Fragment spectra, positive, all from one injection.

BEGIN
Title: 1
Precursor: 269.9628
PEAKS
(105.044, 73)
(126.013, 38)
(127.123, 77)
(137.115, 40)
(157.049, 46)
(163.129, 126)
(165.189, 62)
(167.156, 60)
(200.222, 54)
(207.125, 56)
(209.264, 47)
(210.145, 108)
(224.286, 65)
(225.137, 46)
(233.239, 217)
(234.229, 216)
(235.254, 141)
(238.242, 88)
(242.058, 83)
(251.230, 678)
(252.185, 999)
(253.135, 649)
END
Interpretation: Likely inorganic or metal-containing ion. A better scan would help confirm this. RT = 7.9 min

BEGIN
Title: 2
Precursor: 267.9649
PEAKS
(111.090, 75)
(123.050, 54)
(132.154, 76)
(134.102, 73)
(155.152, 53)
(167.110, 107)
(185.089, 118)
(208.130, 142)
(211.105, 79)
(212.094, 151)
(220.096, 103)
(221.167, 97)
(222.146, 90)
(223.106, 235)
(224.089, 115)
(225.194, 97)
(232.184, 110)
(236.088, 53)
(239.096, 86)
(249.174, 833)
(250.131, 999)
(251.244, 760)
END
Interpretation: Likely inorganic or metal-containing ion. A better scan would help confirm this. RT = 8.1 min

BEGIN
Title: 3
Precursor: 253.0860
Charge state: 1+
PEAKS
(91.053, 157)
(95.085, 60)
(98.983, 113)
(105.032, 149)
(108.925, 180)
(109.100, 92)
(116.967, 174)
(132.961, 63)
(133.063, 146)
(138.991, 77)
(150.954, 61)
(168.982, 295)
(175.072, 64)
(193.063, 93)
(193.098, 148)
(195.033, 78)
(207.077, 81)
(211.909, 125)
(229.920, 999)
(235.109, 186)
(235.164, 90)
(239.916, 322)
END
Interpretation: Tentative composition C16H13O3+. A better scan would help confirm this. Some main peaks are unassigned, so the spectrum may be mixed. RT = 8.1 min

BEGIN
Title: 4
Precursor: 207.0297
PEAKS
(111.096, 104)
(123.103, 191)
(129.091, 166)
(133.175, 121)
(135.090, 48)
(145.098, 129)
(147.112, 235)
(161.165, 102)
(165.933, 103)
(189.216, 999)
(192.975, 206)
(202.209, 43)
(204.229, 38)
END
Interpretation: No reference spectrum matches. No confident formula. RT = 8.3 min

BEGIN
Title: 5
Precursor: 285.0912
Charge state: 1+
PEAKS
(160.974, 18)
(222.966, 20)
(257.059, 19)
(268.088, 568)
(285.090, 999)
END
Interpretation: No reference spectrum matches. Tentative formulas, best first: C20H13O2+ 0.84; C12H17N2O4S+ 0.16. If right, neutral C20H12O2, [M+H]+. RT = 8.9 min

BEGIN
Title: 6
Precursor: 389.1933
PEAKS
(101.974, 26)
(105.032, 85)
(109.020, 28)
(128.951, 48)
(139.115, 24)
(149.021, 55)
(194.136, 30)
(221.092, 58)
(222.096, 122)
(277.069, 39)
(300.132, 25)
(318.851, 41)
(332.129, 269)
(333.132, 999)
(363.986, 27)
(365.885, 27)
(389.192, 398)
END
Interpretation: Tentative composition C20H30NaO6+. RT = 10.3 min.
Peak assignments: 149.021 C6H6NaO3+; 333.132 C16H22NaO6+; 389.192 C20H30NaO6+ precursor

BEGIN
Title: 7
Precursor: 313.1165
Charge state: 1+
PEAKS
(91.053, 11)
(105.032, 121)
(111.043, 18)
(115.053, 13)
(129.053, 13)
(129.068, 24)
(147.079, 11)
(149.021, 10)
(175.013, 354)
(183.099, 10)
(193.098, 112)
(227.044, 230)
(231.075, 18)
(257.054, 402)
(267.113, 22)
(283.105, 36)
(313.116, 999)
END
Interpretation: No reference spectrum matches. Tentative formulas, best first: C15H18N2NaO4+ 0.09. Neutral losses: C4H8 to 257.054. RT = 10.5 min

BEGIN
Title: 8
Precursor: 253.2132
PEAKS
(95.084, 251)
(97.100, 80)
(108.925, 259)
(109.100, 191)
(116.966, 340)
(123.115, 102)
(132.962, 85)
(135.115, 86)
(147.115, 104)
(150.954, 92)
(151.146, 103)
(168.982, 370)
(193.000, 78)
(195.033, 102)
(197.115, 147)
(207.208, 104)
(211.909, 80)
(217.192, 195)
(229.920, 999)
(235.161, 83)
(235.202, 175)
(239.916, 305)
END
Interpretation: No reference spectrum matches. No confident formula. Neutral losses: H2O to 235.202, 2 H2O to 217.192, CH2O2 to 207.208. RT = 10.7 min

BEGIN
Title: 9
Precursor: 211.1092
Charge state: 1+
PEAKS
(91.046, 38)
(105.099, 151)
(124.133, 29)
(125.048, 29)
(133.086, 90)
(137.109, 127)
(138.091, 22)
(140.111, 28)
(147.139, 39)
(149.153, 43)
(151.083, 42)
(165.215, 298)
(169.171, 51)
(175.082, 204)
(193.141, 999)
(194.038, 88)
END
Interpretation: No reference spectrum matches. No confident formula. Neutral losses: C2H2O3 to 137.109. Low-mass fragments fit 133.086 C6H13O3+. RT = 10.9 min

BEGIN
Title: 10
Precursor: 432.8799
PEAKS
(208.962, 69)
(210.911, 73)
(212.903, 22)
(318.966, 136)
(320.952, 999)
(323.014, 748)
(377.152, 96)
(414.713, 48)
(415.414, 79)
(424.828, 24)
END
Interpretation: Likely inorganic or metal-containing ion. A better scan would help confirm this. RT = 11.0 min

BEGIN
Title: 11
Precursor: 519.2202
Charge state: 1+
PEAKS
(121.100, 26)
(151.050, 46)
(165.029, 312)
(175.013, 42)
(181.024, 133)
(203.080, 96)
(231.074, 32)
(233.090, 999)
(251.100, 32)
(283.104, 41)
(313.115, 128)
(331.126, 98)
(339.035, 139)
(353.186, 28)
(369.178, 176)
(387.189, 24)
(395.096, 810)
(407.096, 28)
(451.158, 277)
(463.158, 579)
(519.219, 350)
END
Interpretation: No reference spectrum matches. No confident formula. Neutral losses: C4H8 to 463.158, C5H8 to 451.158. RT = 11.1 min

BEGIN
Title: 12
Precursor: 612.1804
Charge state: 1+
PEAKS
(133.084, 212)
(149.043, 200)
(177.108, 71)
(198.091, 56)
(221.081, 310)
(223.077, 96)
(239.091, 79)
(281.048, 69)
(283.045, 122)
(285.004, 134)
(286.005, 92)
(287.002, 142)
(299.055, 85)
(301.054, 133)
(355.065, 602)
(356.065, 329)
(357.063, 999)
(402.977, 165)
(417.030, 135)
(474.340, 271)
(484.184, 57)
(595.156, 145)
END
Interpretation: Likely siloxane background ion. A better scan would help confirm this. RT = 11.3 min

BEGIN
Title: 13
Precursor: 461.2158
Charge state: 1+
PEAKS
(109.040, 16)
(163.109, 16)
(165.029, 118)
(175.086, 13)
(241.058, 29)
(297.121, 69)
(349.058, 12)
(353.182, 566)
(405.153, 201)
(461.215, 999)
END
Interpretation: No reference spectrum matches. Tentative formulas, best first: C19H34N4O7P+ 0.13. Neutral losses: C4H8 to 405.153. RT = 11.6 min

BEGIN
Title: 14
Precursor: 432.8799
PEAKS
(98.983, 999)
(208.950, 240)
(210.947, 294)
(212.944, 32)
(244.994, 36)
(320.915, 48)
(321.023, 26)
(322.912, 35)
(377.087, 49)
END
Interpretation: Likely inorganic or metal-containing ion. RT = 12.3 min

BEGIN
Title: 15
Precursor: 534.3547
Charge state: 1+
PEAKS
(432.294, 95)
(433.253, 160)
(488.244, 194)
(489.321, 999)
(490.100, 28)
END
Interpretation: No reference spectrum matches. Tentative formulas, best first: C25H54NNaO7P+ 0.16; C27H53NO7P+ 0.16. RT = 13.3 min

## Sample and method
Species: Homo sapiens
Instrument: LTQ Orbitrap Velos
Strain: Calu-3
Extract: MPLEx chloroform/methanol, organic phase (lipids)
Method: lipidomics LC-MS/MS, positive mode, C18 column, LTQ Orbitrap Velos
Time: 7 h
Treatment: pandemic H1N1 influenza virus (Cal04)
Material: cultured lung cells, lipid extract
Study: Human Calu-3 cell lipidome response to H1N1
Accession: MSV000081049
